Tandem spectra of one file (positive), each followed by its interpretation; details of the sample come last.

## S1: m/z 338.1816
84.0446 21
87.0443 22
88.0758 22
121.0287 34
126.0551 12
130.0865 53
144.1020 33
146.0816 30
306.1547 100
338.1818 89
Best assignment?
Neutral losses: CH4O to 306.1547. C14H28NO8+; most likely C14H27NO8 as [M+H]+. No structure assigned. Class: Organooxygen compounds. A better scan would help confirm this. Estimated probability 0.90. RT 0.7 min.

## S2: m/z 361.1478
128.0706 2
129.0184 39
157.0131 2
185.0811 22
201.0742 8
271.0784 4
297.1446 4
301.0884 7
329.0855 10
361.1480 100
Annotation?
Low-mass fragments fit 129.0184 C5H5O4+, 128.0706 C6H10NO2+. Formula: undetermined. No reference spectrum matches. RT 2.4 min.

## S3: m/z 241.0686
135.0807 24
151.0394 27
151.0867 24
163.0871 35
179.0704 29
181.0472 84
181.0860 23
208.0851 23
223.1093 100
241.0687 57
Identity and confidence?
Neutral losses: C2H4O2 to 181.0472. Assigned ions: 181.0472 C7H10NaO4+, 151.0394 C8H7O3+. The ion is C9H14NaO6+. Much of the strong signal is not assigned to this ion. RT 2.1 min.

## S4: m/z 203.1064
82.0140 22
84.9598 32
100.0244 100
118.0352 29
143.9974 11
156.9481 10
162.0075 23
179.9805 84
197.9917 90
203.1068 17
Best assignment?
Tentative composition C13H15O2+. May be an in-source fragment. Much of the strong signal is not assigned to this ion. RT 0.7 min.

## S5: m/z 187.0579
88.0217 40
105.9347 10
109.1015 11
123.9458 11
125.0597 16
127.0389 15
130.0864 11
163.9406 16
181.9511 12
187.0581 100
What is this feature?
C6H12NaO5+; most likely C6H12O5 as [M+Na]+. No structure assigned. RT 0.9 min.

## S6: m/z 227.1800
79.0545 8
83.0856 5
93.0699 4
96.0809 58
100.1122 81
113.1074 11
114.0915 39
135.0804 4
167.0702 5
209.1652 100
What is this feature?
Low-mass fragments fit 79.0545 C6H7+. Formula: undetermined. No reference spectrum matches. RT 2.4 min.

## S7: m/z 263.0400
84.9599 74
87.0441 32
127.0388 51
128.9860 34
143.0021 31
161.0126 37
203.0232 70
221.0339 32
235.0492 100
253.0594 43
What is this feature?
Low-mass fragments fit 127.0388 C6H7O3+, 87.0441 C4H7O2+. Formula: undetermined. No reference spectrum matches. RT 1.1 min.

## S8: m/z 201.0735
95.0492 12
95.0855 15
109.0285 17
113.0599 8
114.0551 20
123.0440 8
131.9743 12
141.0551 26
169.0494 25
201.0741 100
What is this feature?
Fragment formulas: 141.0551 C7H9O3+, 109.0285 C6H5O2+, 95.0492 C6H7O+. Tentative composition C7H14NaO5+. Estimated probability 0.67. RT 2.7 min.

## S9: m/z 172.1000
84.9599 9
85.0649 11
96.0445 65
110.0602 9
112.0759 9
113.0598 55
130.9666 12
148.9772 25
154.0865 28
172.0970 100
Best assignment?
Formula: undetermined. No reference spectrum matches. RT 1.2 min.

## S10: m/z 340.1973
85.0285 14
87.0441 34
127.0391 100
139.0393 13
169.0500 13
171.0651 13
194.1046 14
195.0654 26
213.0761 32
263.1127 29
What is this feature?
C14H30NO8+; most likely C14H26O8 as [M+NH4]+. No structure assigned. Estimated probability 0.88. RT 2.6 min.

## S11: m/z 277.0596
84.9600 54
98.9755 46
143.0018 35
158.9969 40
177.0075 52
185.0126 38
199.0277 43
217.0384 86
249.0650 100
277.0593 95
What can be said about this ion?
Likely calcium adduct ion: CaC9H17O7+. Estimated probability 0.88. RT 1.5 min.

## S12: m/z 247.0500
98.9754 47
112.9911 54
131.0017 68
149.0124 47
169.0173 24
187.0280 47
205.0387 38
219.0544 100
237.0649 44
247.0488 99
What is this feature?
Likely calcium adduct ion: CaC9H14NO3Na+. Estimated probability 0.69. RT 2.1 min.

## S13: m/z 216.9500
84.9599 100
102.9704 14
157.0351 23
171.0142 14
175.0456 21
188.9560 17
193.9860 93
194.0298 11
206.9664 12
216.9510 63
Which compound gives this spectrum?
Likely inorganic or metal-containing ion. A better scan would help confirm this. Estimated probability 0.78. RT 0.5 min.

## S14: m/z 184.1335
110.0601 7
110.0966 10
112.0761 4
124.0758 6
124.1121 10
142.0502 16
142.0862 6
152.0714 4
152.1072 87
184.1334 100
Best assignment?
Neutral losses: CH4O to 152.1072, C2H4O2 to 124.1121. Fragments: 152.1072 C9H14NO+, 124.1121 C8H14N+, 110.0966 C7H12N+. C10H18NO2+; most likely C10H17NO2 as [M+H]+. No structure assigned. Estimated probability 0.87. RT 1.9 min.

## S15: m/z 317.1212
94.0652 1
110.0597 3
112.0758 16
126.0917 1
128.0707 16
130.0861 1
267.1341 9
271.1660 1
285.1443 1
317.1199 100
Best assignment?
Low-mass fragments fit 128.0707 C6H10NO2+, 126.0917 C7H12NO+, 112.0758 C6H10NO+, 94.0652 C6H8N+. Formula: undetermined. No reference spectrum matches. RT 2.3 min.

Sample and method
Source given for the study: Coral reef
Material: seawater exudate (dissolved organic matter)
Setting: coral reef, Mo'orea (mesocosm incubation)
Project: IIN - Coral Reef Metabolites Moorea
MassIVE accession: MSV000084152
